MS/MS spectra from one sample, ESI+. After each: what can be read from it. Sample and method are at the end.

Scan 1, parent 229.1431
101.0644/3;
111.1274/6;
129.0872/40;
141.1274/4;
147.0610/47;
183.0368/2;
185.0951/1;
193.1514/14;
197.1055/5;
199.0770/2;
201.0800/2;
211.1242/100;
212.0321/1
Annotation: Composition C12H21O4+; not identified further. A better scan would help confirm this. Much of the strong signal is not assigned to this ion. Elutes at 1149 s.

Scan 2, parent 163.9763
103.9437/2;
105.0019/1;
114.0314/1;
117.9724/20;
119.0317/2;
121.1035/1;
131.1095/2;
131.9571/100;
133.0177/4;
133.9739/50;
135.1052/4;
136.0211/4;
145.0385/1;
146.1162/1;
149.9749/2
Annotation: Likely inorganic or metal-containing ion. A better scan would help confirm this. Elutes at 1145 s.

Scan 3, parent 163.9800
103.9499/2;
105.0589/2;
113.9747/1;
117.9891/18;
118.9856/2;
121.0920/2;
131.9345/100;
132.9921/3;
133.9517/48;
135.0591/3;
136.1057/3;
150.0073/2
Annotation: Likely inorganic or metal-containing ion. Elutes at 1149 s.

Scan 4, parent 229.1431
71.1036/2;
83.1089/5;
101.1383/3;
111.0673/8;
129.0713/40 = C10H9+;
141.1042/4;
147.0522/44;
183.1312/2;
193.1055/11;
196.9854/4;
199.0174/2;
201.1227/2;
211.1309/100 = C12H19O3+ loss of H2O;
212.0369/1
Annotation: Tentative composition C12H21O4+. A better scan would help confirm this. Elutes at 1145 s.

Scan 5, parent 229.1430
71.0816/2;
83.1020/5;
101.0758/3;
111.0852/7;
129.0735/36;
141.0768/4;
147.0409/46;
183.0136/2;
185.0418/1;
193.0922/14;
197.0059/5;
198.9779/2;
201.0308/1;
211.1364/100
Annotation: Tentative composition C12H21O4+. A better scan would help confirm this. Much of the strong signal is not assigned to this ion. Elutes at 1147 s.

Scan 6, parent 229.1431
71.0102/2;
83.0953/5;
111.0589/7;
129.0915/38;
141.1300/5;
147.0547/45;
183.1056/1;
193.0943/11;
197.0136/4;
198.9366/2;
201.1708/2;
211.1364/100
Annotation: Tentative composition C12H21O4+. A better scan would help confirm this. Elutes at 1146 s.

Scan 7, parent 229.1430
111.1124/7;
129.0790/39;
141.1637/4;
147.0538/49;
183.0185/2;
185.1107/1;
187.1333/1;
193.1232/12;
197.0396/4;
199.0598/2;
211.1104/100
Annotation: Tentative composition C12H21O4+. A better scan would help confirm this. Much of the strong signal is not assigned to this ion. Elutes at 1143 s.

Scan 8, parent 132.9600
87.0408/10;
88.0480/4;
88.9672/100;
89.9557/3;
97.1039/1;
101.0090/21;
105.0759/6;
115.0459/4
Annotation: Likely inorganic or metal-containing ion. A better scan would help confirm this. Elutes at 1145 s.

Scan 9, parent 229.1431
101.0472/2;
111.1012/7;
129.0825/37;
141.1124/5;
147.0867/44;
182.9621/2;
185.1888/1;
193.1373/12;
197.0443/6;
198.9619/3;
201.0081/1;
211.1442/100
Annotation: Tentative composition C12H21O4+. A better scan would help confirm this. Much of the strong signal is not assigned to this ion. Elutes at 1150 s.

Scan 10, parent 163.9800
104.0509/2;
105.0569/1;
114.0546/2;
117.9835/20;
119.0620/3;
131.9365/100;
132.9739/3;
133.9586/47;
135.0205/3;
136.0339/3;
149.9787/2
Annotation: Likely inorganic or metal-containing ion. Elutes at 1141 s.

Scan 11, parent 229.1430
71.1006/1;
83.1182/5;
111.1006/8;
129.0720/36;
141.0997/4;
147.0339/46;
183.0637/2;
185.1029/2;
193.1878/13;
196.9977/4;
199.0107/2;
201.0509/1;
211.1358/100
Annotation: Tentative composition C12H21O4+. A better scan would help confirm this. Elutes at 1142 s.

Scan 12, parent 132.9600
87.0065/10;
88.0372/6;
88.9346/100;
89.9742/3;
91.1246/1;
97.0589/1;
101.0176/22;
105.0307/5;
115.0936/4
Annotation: Likely inorganic or metal-containing ion. A better scan would help confirm this. Elutes at 1149 s.

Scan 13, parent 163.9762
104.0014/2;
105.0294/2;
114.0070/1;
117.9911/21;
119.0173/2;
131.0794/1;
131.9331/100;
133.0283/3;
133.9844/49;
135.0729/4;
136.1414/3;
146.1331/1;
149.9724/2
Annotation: Likely inorganic or metal-containing ion. A better scan would help confirm this. Elutes at 1146 s.

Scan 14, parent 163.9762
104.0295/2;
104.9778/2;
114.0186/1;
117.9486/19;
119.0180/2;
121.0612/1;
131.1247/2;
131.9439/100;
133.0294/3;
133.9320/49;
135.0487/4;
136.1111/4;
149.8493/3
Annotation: Likely inorganic or metal-containing ion. A better scan would help confirm this. Elutes at 1144 s.

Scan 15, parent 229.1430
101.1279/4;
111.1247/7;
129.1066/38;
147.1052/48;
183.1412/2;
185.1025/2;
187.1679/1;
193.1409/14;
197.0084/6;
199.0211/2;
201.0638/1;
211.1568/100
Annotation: Tentative composition C12H21O4+. A better scan would help confirm this. Much of the strong signal is not assigned to this ion. Elutes at 1148 s.

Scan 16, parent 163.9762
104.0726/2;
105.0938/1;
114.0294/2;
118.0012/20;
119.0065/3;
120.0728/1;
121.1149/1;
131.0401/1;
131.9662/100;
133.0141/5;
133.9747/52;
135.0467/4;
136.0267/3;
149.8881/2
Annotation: Likely inorganic or metal-containing ion. A better scan would help confirm this. Elutes at 1142 s.

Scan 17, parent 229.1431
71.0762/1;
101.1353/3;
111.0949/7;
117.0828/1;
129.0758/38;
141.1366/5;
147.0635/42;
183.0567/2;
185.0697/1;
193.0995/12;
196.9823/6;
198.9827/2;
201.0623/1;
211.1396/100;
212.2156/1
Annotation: Composition C12H21O4+; not identified further. A better scan would help confirm this. Much of the strong signal is not assigned to this ion. Elutes at 1144 s.

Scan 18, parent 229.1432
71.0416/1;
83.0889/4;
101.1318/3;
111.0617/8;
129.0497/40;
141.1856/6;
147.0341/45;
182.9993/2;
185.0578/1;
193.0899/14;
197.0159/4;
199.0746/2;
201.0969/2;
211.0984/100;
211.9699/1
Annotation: Tentative composition C12H21O4+. A better scan would help confirm this. Much of the strong signal is not assigned to this ion. Elutes at 1141 s.

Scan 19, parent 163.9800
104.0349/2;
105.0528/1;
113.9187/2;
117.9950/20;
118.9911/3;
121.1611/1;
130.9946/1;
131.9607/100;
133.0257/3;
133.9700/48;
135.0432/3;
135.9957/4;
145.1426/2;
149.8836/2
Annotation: Likely inorganic or metal-containing ion. A better scan would help confirm this. Elutes at 1143 s.

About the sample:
MS platform: LTQ Orbitrap Velos (Thermo Scientific)
Sample metadata: run type: pooled QC
Project: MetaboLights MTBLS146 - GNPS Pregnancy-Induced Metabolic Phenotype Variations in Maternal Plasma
